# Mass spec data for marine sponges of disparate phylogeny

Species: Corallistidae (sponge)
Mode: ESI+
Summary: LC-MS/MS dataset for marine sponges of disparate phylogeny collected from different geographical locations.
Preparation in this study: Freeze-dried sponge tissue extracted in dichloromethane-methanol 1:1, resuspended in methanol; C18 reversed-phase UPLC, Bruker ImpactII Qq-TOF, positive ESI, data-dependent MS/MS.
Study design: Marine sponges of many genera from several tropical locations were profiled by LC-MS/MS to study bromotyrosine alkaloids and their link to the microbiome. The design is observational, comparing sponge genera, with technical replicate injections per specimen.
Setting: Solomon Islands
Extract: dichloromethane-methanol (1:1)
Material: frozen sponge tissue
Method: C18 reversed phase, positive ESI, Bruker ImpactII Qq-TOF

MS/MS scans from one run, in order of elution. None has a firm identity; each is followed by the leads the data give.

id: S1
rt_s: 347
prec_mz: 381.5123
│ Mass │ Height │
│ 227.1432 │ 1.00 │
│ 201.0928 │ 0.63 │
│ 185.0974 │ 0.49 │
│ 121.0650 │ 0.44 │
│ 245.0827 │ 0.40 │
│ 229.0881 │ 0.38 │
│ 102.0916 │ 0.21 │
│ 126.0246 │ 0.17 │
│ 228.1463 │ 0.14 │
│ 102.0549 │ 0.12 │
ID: Fragments with one fitting formula: 102.0549 C4H8NO2+.

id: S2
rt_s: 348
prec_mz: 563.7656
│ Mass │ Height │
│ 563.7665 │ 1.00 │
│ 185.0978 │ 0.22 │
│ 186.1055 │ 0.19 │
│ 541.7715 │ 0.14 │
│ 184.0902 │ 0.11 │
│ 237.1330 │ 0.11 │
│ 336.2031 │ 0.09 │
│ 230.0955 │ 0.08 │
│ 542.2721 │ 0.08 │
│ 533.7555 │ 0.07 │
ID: Mass differences fit CH2O to 533.7555.

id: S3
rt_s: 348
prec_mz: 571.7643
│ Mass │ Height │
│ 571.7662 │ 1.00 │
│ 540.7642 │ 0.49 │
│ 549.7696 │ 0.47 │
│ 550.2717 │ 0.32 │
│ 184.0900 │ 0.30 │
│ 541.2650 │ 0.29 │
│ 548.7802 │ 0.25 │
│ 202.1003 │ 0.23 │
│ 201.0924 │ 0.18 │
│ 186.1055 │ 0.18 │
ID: Unassigned.

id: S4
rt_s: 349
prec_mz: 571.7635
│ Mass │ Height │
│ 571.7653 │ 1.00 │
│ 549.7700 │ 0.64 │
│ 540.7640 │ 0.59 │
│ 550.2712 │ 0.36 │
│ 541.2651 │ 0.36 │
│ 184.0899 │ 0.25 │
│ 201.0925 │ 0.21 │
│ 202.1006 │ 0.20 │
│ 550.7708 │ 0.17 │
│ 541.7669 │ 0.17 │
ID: No annotation.

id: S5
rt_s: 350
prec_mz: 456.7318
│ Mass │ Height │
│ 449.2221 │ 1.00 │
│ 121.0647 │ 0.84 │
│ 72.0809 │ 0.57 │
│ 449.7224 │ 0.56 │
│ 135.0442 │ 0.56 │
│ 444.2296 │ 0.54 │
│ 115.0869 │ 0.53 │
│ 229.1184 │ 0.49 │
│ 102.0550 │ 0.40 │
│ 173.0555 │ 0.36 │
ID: Fragments with one fitting formula: 173.0555 C6H9N2O4+, 115.0869 C5H11N2O+, 102.0550 C4H8NO2+, 72.0809 C4H10N+.

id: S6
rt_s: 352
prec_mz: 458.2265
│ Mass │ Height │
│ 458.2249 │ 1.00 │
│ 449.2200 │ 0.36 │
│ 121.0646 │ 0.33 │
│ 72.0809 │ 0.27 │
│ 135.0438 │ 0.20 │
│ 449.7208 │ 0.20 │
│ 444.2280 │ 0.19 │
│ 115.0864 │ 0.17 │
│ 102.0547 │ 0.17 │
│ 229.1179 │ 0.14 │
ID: Fragments with one fitting formula: 115.0864 C5H11N2O+, 102.0547 C4H8NO2+, 72.0809 C4H10N+.

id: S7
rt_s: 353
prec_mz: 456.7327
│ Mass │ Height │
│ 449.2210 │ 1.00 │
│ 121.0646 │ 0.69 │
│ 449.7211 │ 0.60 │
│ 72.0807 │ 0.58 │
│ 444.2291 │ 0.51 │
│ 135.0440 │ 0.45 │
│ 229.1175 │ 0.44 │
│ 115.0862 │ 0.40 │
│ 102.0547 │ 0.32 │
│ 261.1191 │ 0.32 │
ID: Fragments with one fitting formula: 115.0862 C5H11N2O+, 102.0547 C4H8NO2+, 72.0807 C4H10N+.

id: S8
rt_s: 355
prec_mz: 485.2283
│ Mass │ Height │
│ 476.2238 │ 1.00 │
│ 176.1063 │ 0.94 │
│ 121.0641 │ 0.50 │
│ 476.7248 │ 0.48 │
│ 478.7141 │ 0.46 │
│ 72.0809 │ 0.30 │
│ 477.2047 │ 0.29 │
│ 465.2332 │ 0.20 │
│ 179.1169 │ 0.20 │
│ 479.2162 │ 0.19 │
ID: Fragments with one fitting formula: 72.0809 C4H10N+.

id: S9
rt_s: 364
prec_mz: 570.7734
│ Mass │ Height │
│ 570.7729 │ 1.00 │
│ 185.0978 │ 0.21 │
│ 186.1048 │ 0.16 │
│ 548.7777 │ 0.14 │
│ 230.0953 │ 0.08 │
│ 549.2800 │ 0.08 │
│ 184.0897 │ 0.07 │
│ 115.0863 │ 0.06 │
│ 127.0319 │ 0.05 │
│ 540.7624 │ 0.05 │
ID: Mass differences fit CH2O to 540.7624. Fragments with one fitting formula: 115.0863 C5H11N2O+.

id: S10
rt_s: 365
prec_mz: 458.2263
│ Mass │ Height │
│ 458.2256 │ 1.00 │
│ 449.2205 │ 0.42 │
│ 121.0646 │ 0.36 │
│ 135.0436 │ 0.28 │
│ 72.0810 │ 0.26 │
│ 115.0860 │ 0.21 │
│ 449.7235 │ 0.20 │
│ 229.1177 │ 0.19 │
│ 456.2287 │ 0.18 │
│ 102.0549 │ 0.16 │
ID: Fragments with one fitting formula: 115.0860 C5H11N2O+, 102.0549 C4H8NO2+, 72.0810 C4H10N+.

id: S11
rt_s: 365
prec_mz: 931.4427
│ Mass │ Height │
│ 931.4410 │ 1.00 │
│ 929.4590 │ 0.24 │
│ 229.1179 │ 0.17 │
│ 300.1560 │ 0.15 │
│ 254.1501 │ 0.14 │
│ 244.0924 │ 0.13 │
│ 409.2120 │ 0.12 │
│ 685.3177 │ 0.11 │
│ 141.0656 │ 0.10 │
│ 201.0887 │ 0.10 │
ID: Fragments with one fitting formula: 141.0656 C6H9N2O2+.

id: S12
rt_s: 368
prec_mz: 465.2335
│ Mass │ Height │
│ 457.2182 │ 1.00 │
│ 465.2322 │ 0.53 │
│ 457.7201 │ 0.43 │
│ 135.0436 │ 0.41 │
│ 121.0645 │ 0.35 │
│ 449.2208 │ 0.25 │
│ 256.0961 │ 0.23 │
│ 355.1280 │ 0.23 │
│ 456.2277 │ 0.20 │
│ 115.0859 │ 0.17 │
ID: Fragments with one fitting formula: 115.0859 C5H11N2O+.

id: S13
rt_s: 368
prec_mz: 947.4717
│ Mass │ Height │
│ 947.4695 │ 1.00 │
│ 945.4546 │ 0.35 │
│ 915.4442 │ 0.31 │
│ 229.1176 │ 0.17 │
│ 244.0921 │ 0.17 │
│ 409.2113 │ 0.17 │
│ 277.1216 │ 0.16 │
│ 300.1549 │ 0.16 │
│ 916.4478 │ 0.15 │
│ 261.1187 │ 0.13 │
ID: Mass differences fit CH4O to 915.4442.

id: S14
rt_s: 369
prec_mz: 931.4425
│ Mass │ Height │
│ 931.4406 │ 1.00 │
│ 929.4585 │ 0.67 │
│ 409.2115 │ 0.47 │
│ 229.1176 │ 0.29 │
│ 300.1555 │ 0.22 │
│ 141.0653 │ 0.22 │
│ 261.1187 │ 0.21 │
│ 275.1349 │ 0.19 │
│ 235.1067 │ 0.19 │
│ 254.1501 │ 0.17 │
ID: Unassigned.

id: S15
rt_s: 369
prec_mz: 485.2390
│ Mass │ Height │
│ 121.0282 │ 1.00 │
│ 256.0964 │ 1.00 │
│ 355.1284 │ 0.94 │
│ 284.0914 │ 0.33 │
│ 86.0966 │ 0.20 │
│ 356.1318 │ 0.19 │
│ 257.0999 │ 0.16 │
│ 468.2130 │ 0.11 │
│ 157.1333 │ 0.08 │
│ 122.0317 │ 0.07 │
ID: Tentative formulas, best first: C25H33N4O6+, score 0.56. If right, neutral C25H32N4O6, [M+H]+. If C25H33N4O6+: assigned ions: 468.2130 C25H30N3O6+, 355.1284 C19H19N2O5+, 284.0914 C16H14NO4+, 256.0964 C15H14NO3+, 157.1333 C8H17N2O+, 121.0282 C7H5O2+, 86.0966 C5H12N+. Mass differences fit NH3 to 468.2130.
